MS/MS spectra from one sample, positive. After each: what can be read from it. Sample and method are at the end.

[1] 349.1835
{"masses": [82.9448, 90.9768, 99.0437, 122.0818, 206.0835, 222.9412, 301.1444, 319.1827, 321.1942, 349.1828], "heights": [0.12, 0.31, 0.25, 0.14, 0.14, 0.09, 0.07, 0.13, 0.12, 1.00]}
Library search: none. Formula: undetermined. Fragments with one fitting formula: 122.0818 C4H12NO3+. RT 964 s.

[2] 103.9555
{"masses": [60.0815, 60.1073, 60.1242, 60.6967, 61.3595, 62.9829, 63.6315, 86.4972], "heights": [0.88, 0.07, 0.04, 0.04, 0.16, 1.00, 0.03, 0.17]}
Reads as inorganic or metal-containing ion. A better scan would help confirm this. RT 977 s.

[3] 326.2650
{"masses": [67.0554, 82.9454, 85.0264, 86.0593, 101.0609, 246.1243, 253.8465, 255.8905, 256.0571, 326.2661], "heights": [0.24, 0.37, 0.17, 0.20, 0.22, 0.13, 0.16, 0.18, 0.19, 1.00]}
The ion is C17H37NNaO3+. Another ion of the same compound would help confirm this. RT 945 s.

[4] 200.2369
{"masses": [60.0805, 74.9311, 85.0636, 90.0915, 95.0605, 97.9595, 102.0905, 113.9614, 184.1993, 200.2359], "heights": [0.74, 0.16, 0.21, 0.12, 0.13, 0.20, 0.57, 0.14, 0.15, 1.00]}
The ion is C13H30N+. RT 969 s.

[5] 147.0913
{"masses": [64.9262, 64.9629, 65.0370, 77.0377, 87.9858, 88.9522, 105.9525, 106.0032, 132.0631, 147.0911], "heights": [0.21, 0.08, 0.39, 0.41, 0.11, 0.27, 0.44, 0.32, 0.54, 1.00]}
Ion formula probably C9H11N2+. Much of the strong signal is not assigned to this ion. RT 975 s.

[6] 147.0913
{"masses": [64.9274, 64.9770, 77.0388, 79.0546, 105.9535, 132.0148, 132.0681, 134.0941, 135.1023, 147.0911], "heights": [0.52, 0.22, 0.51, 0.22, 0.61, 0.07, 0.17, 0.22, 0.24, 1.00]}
The ion is C9H11N2+. A better scan would help confirm this. RT 945 s.

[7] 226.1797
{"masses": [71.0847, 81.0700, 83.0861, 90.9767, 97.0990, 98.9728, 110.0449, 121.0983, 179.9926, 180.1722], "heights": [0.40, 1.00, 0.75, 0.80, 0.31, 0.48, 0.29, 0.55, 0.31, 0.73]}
The ion is C13H24NO2+. Much of the strong signal is not assigned to this ion. RT 940 s.

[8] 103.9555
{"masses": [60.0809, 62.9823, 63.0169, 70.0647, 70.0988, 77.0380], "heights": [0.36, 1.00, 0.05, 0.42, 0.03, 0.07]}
Reads as inorganic or metal-containing ion. A better scan would help confirm this. RT 947 s.

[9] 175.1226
{"masses": [62.9818, 91.0539, 105.0580, 107.8836, 118.9074, 131.0843, 134.0943, 146.0840, 146.8386, 175.1213], "heights": [0.35, 0.26, 0.12, 0.07, 0.18, 0.32, 0.06, 0.73, 0.05, 1.00], "label": ["", "C7H7+ (loss of C4H8N2)", "C7H7N+•", "", "", "", "", "C9H10N2+•", "", "precursor"]}
C11H15N2+; most likely C11H14N2 as [M+H]+. No structure assigned. RT 953 s.

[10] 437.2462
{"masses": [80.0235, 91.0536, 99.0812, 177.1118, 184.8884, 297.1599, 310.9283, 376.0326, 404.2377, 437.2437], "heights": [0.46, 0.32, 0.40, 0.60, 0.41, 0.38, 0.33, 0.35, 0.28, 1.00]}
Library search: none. Formula: undetermined. Fragments with one fitting formula: 99.0812 C6H11O+, 91.0536 C7H7+, 80.0235 C3H2N3+. RT 967 s.

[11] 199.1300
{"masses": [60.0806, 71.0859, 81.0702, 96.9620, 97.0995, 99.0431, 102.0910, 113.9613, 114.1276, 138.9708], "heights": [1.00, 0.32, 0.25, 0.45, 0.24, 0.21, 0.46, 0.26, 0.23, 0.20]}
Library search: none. Formula: undetermined. Fragments with one fitting formula: 71.0859 C5H11+, 60.0806 C3H10N+. RT 972 s.

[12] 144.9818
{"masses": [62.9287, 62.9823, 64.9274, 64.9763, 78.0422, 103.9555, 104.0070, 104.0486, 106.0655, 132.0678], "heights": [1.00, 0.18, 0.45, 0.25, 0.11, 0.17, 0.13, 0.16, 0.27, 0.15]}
Reads as inorganic or metal-containing ion. RT 972 s.

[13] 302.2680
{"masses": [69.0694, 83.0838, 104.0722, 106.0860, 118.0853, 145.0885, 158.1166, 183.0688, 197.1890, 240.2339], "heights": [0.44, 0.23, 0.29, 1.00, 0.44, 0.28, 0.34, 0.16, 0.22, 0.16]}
The ion is C17H36NO3+. RT 951 s.

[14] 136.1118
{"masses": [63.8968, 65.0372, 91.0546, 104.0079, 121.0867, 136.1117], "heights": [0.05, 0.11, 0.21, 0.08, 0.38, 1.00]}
The ion is C9H14N+. RT 940 s.

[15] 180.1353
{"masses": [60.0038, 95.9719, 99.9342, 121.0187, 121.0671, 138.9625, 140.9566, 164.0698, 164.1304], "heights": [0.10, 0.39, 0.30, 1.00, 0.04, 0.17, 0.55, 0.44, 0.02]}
Ion formula probably C9H19NNaO+. Another ion of the same compound would help confirm this. Much of the strong signal is not assigned to this ion. RT 972 s.

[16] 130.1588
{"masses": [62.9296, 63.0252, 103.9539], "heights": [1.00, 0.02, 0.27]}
The ion is C8H20N+. Much of the strong signal is not assigned to this ion. RT 953 s.

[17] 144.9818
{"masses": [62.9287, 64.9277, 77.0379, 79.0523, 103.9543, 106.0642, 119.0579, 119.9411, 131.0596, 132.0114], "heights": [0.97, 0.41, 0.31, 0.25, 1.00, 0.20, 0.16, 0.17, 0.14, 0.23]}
Reads as inorganic or metal-containing ion. RT 943 s.

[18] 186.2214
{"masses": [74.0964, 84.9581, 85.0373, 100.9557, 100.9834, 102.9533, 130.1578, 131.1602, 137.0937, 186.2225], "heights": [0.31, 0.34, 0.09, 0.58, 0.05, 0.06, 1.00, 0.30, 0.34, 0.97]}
The ion is C12H28N+. RT 958 s.

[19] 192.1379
{"masses": [72.0431, 91.0547, 91.0943, 104.9569, 119.0480, 119.1111, 153.0220, 192.1356], "heights": [0.07, 0.47, 0.03, 0.03, 1.00, 0.08, 0.06, 0.12], "label": ["", "C7H7+ (loss of C5H11NO)", "", "", "C8H7O+ (loss of C4H11N)", "", "", ""]}
The ion is C12H18NO+. Likely class: Benzene and substituted derivatives. A better scan would help confirm this. RT 950 s.

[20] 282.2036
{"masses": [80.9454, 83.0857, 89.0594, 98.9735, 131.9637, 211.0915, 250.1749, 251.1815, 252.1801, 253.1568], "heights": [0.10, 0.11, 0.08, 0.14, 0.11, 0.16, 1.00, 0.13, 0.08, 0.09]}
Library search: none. Formula: undetermined. Fragments with one fitting formula: 89.0594 C4H9O2+, 83.0857 C6H11+. RT 961 s.

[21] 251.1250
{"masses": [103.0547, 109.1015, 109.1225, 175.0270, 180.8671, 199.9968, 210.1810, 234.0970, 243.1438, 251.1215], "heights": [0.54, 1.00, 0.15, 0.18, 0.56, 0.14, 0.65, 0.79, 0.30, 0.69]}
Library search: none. Formula: undetermined. Fragments with one fitting formula: 109.1015 C8H13+. RT 961 s.

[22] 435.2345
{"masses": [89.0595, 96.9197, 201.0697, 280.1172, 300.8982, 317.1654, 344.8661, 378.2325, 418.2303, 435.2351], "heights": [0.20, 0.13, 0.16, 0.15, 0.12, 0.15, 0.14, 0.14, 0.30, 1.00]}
Ion formula probably C22H36NaO7+. RT 975 s.

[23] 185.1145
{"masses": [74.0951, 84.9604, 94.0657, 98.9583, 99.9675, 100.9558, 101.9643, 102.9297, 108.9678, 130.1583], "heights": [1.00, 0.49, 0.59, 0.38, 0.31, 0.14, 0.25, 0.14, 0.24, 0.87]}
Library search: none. Formula: undetermined. RT 964 s.

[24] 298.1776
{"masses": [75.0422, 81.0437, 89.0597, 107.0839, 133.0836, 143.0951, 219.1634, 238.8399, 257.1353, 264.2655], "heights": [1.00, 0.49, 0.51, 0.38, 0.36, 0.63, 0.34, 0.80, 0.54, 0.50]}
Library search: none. Formula: undetermined. Fragments with one fitting formula: 89.0597 C4H9O2+, 81.0437 C4H5N2+. RT 964 s.

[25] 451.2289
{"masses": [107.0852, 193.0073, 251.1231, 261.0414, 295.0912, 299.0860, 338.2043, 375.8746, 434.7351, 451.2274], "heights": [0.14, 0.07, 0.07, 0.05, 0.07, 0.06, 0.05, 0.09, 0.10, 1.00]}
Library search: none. Formula: undetermined. Fragments with one fitting formula: 107.0852 C8H11+. RT 956 s.

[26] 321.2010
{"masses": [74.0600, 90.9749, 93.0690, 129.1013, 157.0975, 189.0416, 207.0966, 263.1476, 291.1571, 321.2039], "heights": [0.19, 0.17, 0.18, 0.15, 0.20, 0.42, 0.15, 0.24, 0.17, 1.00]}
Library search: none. Formula: undetermined. Fragments with one fitting formula: 93.0690 C7H9+, 74.0600 C3H8NO+. RT 961 s.

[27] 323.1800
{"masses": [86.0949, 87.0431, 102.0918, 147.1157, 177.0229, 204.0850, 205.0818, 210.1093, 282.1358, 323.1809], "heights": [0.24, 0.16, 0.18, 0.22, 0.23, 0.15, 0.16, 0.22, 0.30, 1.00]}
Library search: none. Formula: undetermined. Fragments with one fitting formula: 147.1157 C11H15+, 102.0918 C5H12NO+, 87.0431 C4H7O2+. RT 948 s.

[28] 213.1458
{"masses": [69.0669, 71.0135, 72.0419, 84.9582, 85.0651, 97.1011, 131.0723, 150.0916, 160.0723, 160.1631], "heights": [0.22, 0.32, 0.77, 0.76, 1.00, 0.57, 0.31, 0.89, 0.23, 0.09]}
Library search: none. Formula: undetermined. RT 975 s.

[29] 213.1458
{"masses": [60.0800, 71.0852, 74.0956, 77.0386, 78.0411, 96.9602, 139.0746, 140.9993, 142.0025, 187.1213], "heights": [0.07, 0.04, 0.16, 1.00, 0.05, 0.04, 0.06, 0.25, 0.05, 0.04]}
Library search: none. Formula: undetermined. Fragments with one fitting formula: 74.0956 C4H12N+, 60.0800 C3H10N+. RT 945 s.

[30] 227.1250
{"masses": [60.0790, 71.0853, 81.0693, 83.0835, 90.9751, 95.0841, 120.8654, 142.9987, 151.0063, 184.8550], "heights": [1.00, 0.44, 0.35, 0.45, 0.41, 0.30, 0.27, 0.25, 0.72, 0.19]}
Ion formula probably C10H20NaO4+. The call may need more than this one scan. Much of the strong signal is not assigned to this ion. RT 953 s.

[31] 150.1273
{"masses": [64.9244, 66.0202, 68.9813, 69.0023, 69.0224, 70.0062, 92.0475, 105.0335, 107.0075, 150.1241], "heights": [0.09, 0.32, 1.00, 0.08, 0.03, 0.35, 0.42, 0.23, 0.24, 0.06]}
Ion formula probably C10H16N+. Much of the strong signal is not assigned to this ion. RT 953 s.

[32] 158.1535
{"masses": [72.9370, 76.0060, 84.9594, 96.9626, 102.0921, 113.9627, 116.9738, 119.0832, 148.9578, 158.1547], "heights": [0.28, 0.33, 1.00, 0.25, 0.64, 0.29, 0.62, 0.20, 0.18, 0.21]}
Ion formula probably C9H20NO+. A better scan would help confirm this. Much of the strong signal is not assigned to this ion. RT 970 s.

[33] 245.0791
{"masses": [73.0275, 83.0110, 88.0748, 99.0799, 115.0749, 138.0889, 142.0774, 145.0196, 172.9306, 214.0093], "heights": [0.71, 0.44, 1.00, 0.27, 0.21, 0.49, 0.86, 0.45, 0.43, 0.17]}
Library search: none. Formula: undetermined. Fragments with one fitting formula: 88.0748 C4H10NO+, 73.0275 C3H5O2+. RT 967 s.

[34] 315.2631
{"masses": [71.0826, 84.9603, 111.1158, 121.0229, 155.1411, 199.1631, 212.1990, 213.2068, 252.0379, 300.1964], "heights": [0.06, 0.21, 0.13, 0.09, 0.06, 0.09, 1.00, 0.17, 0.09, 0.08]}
Ion formula probably C17H35N2O3+. RT 942 s.

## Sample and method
Organism: Homo sapiens
Acquired on: 6540 Q-TOF LC/MS
Treatment: IL-12/IL-18 cytokines
Material: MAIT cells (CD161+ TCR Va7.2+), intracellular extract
Time: 16 h
Title: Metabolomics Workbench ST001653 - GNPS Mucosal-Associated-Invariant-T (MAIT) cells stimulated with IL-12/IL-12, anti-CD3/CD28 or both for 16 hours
Tags: GNPS, Metabolomics, Metabolomics Workbench
Accession: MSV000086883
